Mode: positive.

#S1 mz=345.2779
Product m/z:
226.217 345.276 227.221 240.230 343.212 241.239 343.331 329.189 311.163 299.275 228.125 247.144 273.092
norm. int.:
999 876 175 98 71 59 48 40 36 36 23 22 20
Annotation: Tentative composition C18H37N2O4+. A better scan would help confirm this. (p = 0.73). Eluted at 4.6 min.
Ranked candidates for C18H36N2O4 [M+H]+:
  0.31 CCCCCCCCCCCC(=O)NCCN(CCO)CC(=O)O
  0.69 other
Annotated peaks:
  345.276: C18H37N2O4+ (precursor)
  240.230: C15H30NO+ (loss of C3H7NO3)
  226.217: C14H28NO+ (loss of C4H9NO3)

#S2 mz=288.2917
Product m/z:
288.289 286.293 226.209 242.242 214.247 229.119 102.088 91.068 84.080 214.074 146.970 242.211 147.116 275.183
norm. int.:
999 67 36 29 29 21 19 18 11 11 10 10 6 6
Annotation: Tentative composition C17H38NO2+. A better scan would help confirm this. Eluted at 4.7 min.

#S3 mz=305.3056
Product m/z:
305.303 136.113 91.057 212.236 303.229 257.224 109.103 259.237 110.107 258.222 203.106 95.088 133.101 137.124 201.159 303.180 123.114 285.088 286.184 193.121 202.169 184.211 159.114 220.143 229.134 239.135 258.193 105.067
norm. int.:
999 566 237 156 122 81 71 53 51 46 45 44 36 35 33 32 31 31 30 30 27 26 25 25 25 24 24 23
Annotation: Unknown. Eluted at 5.5 min.

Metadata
Organism: Homo sapiens
Mass spectrometer: maXis
Preparation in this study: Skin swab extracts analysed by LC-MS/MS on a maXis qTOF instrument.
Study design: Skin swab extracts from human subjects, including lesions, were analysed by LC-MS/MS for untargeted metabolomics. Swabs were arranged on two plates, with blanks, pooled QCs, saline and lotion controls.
Sample: material: skin swab extract
Dataset: skin swabs
